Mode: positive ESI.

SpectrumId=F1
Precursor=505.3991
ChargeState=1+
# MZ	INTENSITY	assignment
164.9197	69
350.3777	999	C24H48N+ (C6H5NO4 lost)
351.3814	475
//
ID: Ion formula probably C30H53N2O4+. This scan alone may not settle the call. Elutes at 14.7 min.
Structure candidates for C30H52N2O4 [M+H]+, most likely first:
N-epsilon-Lithocholyllysine, CC(CCC(=O)NCCCCC(N)C(=O)O)C1CCC2C3CCC4CC(O)CCC4(C)C3CCC12C (10%)
not listed (90%)

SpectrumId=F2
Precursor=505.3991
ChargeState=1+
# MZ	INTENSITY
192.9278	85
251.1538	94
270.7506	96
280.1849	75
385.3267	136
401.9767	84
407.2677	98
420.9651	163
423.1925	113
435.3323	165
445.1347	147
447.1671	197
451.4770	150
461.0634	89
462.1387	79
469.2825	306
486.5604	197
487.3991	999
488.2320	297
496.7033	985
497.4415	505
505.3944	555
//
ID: Ion formula probably C30H53N2O4+. This scan alone may not settle the call. Much of the strong signal is not assigned to this ion. Elutes at 14.7 min.

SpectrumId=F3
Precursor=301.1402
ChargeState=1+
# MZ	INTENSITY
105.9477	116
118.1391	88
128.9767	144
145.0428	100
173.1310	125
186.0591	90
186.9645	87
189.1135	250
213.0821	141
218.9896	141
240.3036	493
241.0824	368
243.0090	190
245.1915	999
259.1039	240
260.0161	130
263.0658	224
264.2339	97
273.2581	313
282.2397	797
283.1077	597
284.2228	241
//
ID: Ion formula probably C16H22NaO4+. Elutes at 14.7 min.

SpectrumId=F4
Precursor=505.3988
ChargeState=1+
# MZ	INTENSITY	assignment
110.1044	291
217.1956	277	C16H25+
350.3785	999	C24H48N+ (C6H5NO4 lost)
351.3810	374
406.4882	428
//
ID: Ion formula probably C30H53N2O4+. This scan alone may not settle the call. Elutes at 14.8 min.
Structure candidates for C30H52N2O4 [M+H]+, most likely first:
N-epsilon-Lithocholyllysine, CC(CCC(=O)NCCCCC(N)C(=O)O)C1CCC2C3CCC4CC(O)CCC4(C)C3CCC12C (10%)
not listed (90%)

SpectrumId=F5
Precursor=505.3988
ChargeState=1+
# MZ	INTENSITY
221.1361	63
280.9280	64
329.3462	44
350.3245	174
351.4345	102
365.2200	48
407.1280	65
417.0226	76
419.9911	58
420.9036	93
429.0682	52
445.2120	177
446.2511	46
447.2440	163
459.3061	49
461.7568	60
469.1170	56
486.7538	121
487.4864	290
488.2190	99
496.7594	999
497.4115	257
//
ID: Ion formula probably C30H53N2O4+. This scan alone may not settle the call. Much of the strong signal is not assigned to this ion. Elutes at 14.8 min.

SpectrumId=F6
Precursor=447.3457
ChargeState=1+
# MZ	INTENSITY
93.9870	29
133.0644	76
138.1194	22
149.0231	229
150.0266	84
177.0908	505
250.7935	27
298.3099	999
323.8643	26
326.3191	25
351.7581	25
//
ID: Ion formula probably C28H47O4+. This scan alone may not settle the call. Elutes at 14.8 min.

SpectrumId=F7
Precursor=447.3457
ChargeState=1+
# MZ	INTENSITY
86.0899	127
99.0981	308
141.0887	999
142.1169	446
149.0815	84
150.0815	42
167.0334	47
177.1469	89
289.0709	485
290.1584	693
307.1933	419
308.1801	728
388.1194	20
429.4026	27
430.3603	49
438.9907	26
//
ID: Ion formula probably C28H47O4+. This scan alone may not settle the call. Much of the strong signal is not assigned to this ion. Elutes at 14.8 min.

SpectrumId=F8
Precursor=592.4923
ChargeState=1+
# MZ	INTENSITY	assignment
299.2816	220
321.2375	693
322.1997	67	C18H28NO4+
382.2186	100
574.4833	999	C36H64NO4+ (H2O lost)
575.4135	206
//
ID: Ion formula probably C36H66NO5+. Elutes at 14.8 min.
Structure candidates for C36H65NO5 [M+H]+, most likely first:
CC(C(O)C(O)C(O)C(O)C(O)CN)C1CCC2(C)C1CCC1(C)C2CCC2C3(C)CCC(C)C(C)(C)C3CCC21C (22%)
not listed (78%)

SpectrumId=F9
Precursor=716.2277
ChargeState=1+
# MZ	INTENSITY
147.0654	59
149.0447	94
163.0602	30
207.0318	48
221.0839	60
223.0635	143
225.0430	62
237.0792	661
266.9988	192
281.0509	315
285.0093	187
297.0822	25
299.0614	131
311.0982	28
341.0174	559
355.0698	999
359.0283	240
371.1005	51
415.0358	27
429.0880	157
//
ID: Small ions: 149.0447 C5H9O5+, 147.0654 C6H11O4+. No formula scored well. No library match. Elutes at 15.0 min.

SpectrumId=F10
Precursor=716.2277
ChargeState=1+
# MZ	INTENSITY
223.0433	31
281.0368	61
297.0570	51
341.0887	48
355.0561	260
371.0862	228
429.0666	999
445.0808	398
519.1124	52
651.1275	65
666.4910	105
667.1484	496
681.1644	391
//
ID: Reads as siloxane background ion. This scan alone may not settle the call. Elutes at 15.0 min.

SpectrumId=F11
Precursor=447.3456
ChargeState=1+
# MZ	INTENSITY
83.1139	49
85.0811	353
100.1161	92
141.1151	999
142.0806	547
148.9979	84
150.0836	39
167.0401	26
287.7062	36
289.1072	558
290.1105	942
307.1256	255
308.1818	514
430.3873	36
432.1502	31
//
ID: Ion formula probably C28H47O4+. This scan alone may not settle the call. Much of the strong signal is not assigned to this ion. Elutes at 15.1 min.

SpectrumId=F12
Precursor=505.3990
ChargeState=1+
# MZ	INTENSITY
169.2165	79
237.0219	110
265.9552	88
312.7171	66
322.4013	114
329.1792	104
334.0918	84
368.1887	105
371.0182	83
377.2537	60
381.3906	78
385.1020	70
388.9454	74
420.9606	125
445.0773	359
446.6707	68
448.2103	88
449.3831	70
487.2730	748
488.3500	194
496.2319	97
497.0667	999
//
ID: Reads as siloxane background ion. This scan alone may not settle the call. Elutes at 15.2 min.

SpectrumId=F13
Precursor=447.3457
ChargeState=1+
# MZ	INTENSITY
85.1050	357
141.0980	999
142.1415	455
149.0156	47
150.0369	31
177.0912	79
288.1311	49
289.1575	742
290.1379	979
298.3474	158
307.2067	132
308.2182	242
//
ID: Ion formula probably C28H47O4+. This scan alone may not settle the call. Much of the strong signal is not assigned to this ion. Elutes at 15.3 min.

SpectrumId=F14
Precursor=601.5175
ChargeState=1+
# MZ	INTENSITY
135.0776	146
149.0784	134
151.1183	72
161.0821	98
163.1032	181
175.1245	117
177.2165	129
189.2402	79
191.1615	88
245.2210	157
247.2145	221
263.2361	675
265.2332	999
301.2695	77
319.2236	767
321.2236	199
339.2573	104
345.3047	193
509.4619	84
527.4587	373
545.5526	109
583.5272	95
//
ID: Ion formula probably C39H69O4+. Elutes at 15.3 min.

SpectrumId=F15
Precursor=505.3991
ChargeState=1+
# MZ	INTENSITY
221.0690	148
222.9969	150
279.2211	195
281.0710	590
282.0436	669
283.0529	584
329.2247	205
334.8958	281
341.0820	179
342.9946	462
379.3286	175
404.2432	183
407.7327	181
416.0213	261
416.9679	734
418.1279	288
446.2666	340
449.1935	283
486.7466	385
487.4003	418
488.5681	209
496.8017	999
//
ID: Reads as siloxane background ion. This scan alone may not settle the call. Elutes at 15.4 min.

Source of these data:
Organism: Homo sapiens
Preparation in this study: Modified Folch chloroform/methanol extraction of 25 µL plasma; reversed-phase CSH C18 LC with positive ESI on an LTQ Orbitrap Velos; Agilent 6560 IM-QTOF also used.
Extract: modified Folch chloroform/methanol
Method: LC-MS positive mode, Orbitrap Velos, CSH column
Material: plasma
Study: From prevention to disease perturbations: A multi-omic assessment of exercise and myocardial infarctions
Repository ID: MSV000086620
